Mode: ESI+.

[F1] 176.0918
#1 112.0757 (100%) <C6H10NO+>
#2 130.0863 (94%) <C6H12NO2+>
#3 158.0813 (39%) <C7H12NO3+>
#4 176.0917 (60%) <precursor>
Annotation?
Tentatively 2-aminoheptanedioic acid, NC(CCCCC(=O)O)C(=O)O (C7H13NO4, [M+H]+). Estimated probability 0.63.
Structure candidates for C7H13NO4 [M+H]+, most likely first: 2-aminoheptanedioic acid, NC(CCCCC(=O)O)C(=O)O 0.63 | not listed 0.37

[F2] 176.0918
#1 112.0757 (100%) <C6H10NO+>
#2 130.0863 (91%) <C6H12NO2+>
#3 158.0812 (32%) <C7H12NO3+>
#4 176.0918 (51%) <precursor>
Identity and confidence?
Tentatively 2-aminoheptanedioic acid, NC(CCCCC(=O)O)C(=O)O (C7H13NO4, [M+H]+). Class: Carboxylic acids and derivatives. Estimated probability 0.63.
Structure candidates for C7H13NO4 [M+H]+, most likely first: 2-aminoheptanedioic acid, NC(CCCCC(=O)O)C(=O)O 0.63 | not listed 0.37

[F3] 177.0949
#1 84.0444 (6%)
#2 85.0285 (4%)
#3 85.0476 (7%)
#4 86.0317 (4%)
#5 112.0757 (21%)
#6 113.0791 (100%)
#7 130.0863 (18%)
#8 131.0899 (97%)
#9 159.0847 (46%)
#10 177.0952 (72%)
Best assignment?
The ion is C7H14NO4+. The selected precursor is its M+1 isotope peak.

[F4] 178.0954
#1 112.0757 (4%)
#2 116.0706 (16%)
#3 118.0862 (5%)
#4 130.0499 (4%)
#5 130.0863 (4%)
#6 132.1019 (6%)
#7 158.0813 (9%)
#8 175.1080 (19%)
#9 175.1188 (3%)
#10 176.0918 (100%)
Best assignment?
By mass alone: 132.1019 C6H14NO2+, 118.0862 C5H12NO2+, 116.0706 C5H10NO2+.

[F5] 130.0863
#1 84.0445 (30%) <C4H6NO+>
#2 84.0808 (100%) <C5H10N+>
#3 130.0864 (26%) <precursor>
Which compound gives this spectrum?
Tentatively Pipecolic acid, O=C(O)C1CCCCN1 (C6H11NO2, [M+H]+). Class: Carboxylic acids and derivatives. Estimated probability 0.70.
Structure candidates for C6H11NO2 [M+H]+, most likely first: Pipecolic acid, O=C(O)C1CCCCN1 0.70 | not listed 0.30

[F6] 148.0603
#1 58.9951 (15%)
#2 76.0215 (8%)
#3 84.0443 (100%) <C4H6NO+>
#4 85.0106 (22%)
#5 85.0475 (5%)
#6 85.0840 (4%)
#7 86.9899 (14%)
#8 102.0372 (17%)
#9 102.0548 (29%) <C4H8NO2+>
#10 105.0004 (11%)
#11 130.0498 (22%) <C5H8NO3+>
#12 131.0160 (15%)
#13 131.0533 (4%)
#14 148.0605 (5%) <precursor>
What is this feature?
[M+H]+ of C5H9NO4, probably glutamic acid, NC(CCC(=O)O)C(=O)O. Class: Carboxylic acids and derivatives. Estimated probability 0.72.
Structure candidates for C5H9NO4 [M+H]+, most likely first: glutamic acid, NC(CCC(=O)O)C(=O)O 0.72 | 4-amino-4-formyloxybutanoic acid, NC(CCC(=O)O)OC=O 0.03 | 3-hydroxypropionyl glycine, O=C(O)CNC(=O)CCO (in silico) 0.03 | not listed 0.22

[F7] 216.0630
#1 62.0602 (100%) <C2H8NO+>
#2 98.9841 (15%) <H4O4P+>
#3 173.0208 (21%) <C3H10O6P+>
#4 198.0525 (27%) <C5H13NO5P+>
#5 216.0631 (22%) <precursor>
Identity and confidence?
[M+H]+ of C5H14NO6P, probably glycerol-3-phosphoethanolamine, NCCOP(=O)(O)OCC(O)CO. Class: Glycerophospholipids. Estimated probability 0.87.
Structure candidates for C5H14NO6P [M+H]+, most likely first: glycerol-3-phosphoethanolamine, NCCOP(=O)(O)OCC(O)CO 0.87 | not listed 0.13

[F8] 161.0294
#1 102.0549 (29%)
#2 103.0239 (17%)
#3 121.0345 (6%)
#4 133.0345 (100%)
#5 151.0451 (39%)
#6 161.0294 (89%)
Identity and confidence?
Likely magnesium adduct ion: MgC4H9O5+. A better scan would help confirm this. Estimated probability 0.92.
